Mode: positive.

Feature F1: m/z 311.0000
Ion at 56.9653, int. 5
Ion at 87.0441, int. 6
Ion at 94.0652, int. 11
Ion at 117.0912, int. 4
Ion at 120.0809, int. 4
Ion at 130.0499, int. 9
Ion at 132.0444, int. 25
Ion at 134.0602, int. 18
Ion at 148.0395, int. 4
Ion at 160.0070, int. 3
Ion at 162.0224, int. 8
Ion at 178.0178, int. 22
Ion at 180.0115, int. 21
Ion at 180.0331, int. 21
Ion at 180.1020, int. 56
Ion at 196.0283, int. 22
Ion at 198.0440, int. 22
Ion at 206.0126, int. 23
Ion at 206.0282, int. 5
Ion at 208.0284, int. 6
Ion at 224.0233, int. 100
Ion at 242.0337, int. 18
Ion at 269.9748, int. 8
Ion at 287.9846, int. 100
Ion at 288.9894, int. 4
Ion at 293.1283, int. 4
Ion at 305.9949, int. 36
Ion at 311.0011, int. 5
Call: Likely calcium adduct ion: CaC10H11N2O5S+. Confidence 0.53. It comes off at 75 s.

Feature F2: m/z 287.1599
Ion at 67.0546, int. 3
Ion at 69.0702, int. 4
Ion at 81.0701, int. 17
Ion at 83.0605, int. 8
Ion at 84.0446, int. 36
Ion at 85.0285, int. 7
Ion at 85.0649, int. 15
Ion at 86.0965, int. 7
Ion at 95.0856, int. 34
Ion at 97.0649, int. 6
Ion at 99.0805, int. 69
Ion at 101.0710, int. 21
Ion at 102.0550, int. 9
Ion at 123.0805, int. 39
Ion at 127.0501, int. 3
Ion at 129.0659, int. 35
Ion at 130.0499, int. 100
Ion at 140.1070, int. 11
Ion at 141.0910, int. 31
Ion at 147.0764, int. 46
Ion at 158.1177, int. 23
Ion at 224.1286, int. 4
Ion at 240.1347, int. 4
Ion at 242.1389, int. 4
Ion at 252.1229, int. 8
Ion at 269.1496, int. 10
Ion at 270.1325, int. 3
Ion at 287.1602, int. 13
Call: Ion C13H23N2O5+, likely [M+H]+ of C13H22N2O5; structure open. Likely class: Carboxylic acids and derivatives. Confidence 0.82. It comes off at 74 s.
Assigned peaks: m/z 287.1602 C13H23N2O5+ (precursor) | m/z 269.1496 C13H21N2O4+ | m/z 252.1229 C13H18NO4+ | m/z 242.1389 C12H20NO4+ | m/z 158.1177 C8H16NO2+ | m/z 147.0764 C5H11N2O3+ | m/z 141.0910 C8H13O2+ | m/z 140.1070 C8H14NO+ | m/z 130.0499 C5H8NO3+ | m/z 129.0659 C5H9N2O2+ | m/z 123.0805 C8H11O+ | m/z 102.0550 C4H8NO2+ | m/z 101.0710 C4H9N2O+ | m/z 99.0805 C6H11O+ | m/z 97.0649 C6H9O+ | m/z 95.0856 C7H11+ | m/z 86.0965 C5H12N+ | m/z 85.0649 C5H9O+ | m/z 85.0285 C4H5O2+ | m/z 84.0446 C4H6NO+ | m/z 83.0605 C4H7N2+ | m/z 81.0701 C6H9+

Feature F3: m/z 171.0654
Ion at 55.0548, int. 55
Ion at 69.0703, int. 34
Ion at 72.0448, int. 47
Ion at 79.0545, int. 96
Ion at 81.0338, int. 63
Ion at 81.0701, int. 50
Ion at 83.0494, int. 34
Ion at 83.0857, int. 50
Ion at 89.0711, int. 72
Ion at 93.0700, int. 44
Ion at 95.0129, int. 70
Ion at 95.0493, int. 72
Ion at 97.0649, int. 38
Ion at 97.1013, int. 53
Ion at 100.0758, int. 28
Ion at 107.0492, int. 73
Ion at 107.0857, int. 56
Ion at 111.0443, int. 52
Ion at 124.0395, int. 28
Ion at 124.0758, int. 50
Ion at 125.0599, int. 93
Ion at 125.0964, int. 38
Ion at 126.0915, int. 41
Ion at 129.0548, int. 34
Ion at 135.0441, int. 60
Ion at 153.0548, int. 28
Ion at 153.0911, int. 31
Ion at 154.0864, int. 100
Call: Composition C8H11O4+; not identified further. Confidence 1.00. It comes off at 77 s.
Assigned peaks: m/z 153.0548 C8H9O3+ | m/z 135.0441 C8H7O2+ | m/z 129.0548 C6H9O3+ | m/z 125.0599 C7H9O2+ | m/z 111.0443 C6H7O2+ | m/z 107.0492 C7H7O+ | m/z 97.0649 C6H9O+ | m/z 95.0493 C6H7O+ | m/z 95.0129 C5H3O2+ | m/z 93.0700 C7H9+ | m/z 83.0857 C6H11+ | m/z 83.0494 C5H7O+ | m/z 81.0701 C6H9+ | m/z 81.0338 C5H5O+ | m/z 79.0545 C6H7+ | m/z 69.0703 C5H9+ | m/z 55.0548 C4H7+

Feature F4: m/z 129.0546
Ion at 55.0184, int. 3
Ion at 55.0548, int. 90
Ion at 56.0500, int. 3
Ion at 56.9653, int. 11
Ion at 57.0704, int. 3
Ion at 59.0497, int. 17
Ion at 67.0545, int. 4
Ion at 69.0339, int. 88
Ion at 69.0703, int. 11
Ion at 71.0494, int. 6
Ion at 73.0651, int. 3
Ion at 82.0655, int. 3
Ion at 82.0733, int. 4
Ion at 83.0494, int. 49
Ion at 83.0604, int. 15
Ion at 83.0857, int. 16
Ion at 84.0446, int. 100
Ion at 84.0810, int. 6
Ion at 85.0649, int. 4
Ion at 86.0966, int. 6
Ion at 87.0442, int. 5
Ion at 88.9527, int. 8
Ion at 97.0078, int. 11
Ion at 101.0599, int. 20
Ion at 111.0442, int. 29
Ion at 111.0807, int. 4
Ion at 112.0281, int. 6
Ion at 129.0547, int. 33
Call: Composition C6H9O3+; not identified further. Possibly formed in the source. Confidence 1.00. It comes off at 77 s.
Assigned peaks: m/z 129.0547 C6H9O3+ (precursor) | m/z 111.0442 C6H7O2+ | m/z 101.0599 C5H9O2+ | m/z 87.0442 C4H7O2+ | m/z 85.0649 C5H9O+ | m/z 83.0494 C5H7O+ | m/z 71.0494 C4H7O+ | m/z 69.0339 C4H5O+ | m/z 67.0545 C5H7+ | m/z 59.0497 C3H7O+ | m/z 55.0548 C4H7+

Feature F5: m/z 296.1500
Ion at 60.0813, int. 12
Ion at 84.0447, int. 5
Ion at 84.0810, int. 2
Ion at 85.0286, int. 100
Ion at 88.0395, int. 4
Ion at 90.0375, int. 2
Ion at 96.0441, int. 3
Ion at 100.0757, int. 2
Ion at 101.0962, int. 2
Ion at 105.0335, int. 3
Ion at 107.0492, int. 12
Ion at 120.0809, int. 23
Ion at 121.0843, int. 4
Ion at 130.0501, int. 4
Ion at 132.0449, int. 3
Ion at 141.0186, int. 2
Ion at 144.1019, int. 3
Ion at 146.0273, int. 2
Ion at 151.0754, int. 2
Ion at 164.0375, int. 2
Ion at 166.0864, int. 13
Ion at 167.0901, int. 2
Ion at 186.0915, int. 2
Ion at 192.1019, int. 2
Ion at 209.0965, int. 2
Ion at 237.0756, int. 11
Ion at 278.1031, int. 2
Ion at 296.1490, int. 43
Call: Ion C15H22NO5+, likely [M+H]+ of C15H21NO5; structure open. Confidence 0.75. It comes off at 78 s.
Ranked candidates for C15H21NO5 [M+H]+: 0.25 4-hydroxyphenylacetoylcarnitine, C[N+](C)(C)CC(CC(=O)[O-])OC(=O)Cc1ccc(O)cc1 | 0.03 C[N+](C)(C)CC(CC(=O)[O-])OC(=O)Cc1cccc(O)c1 (in silico) | 0.72 other
Assigned peaks: m/z 296.1490 C15H22NO5+ (precursor) | m/z 237.0756 C12H13O5+ | m/z 166.0864 C9H12NO2+ | m/z 130.0501 C5H8NO3+ | m/z 120.0809 C8H10N+ | m/z 107.0492 C7H7O+ | m/z 85.0286 C4H5O2+ | m/z 84.0447 C4H6NO+ | m/z 60.0813 C3H10N+

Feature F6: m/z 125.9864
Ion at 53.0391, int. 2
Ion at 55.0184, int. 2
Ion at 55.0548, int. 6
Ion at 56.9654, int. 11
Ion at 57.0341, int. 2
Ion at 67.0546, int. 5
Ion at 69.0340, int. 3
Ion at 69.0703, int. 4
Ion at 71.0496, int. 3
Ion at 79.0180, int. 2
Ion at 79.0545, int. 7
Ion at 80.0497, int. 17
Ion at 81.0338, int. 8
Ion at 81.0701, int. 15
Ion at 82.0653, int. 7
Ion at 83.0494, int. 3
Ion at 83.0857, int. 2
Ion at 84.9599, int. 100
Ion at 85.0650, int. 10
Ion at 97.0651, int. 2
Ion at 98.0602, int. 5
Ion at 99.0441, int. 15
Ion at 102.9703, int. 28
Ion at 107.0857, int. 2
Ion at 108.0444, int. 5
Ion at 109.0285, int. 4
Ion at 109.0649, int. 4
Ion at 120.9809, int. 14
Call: Likely calcium adduct ion: CaC3H4NO2+. Confidence 0.65. It comes off at 76 s.

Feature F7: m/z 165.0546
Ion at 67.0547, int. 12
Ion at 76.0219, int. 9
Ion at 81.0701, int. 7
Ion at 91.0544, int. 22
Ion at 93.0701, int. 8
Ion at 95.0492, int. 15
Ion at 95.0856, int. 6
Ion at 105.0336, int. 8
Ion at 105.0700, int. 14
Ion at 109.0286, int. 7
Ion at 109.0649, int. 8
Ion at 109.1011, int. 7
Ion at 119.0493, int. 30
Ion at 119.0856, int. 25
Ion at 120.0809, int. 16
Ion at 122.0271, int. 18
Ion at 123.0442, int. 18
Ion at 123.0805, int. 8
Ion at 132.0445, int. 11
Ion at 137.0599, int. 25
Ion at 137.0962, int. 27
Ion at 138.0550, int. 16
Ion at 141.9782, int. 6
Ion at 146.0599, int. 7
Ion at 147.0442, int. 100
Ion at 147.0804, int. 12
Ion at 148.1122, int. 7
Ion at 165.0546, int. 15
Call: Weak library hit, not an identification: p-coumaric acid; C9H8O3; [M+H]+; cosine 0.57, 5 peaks. Tentative formulas, best first: C9H9O3+ 0.93. Under C9H9O3+: main product ions: 147.0442 C9H7O2+, 137.0599 C8H9O2+, 123.0442 C7H7O2+, 119.0493 C8H7O+, 109.0649 C7H9O+, 109.0286 C6H5O2+, 105.0336 C7H5O+, 95.0492 C6H7O+, 93.0701 C7H9+, 91.0544 C7H7+, 81.0701 C6H9+, 67.0547 C5H7+. Neutral losses: H2O to 147.0442, CO to 137.0599, CH2O2 to 119.0493, C2H2O3 to 91.0544. It comes off at 74 s.

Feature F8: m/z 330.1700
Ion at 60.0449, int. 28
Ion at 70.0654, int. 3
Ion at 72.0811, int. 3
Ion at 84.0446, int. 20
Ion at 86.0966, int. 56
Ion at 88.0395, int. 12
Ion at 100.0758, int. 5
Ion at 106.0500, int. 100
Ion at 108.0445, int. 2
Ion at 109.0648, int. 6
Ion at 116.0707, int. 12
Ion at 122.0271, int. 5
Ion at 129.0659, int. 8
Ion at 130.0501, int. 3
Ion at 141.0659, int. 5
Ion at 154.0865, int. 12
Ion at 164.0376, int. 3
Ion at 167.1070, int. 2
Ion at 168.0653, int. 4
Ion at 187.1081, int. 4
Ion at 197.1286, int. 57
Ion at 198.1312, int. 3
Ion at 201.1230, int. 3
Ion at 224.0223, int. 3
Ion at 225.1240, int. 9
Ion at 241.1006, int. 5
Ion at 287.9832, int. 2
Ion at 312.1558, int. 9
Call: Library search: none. Formula: undetermined. Fragments with one fitting formula: 129.0659 C5H9N2O2+, 116.0707 C5H10NO2+, 106.0500 C3H8NO3+, 88.0395 C3H6NO2+, 86.0966 C5H12N+, 84.0446 C4H6NO+, 60.0449 C2H6NO+. It comes off at 76 s.

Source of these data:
Sample origin: Homo sapiens
Mass spectrometer: Q Exactive
Preparation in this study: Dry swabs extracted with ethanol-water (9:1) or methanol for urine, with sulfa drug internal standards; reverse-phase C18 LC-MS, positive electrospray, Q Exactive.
Sample: method: C18 positive ESI, Q Exactive; extract: methanol; material: urine; clinical group: healthy
Project: Amerindians UrbanizationGradient
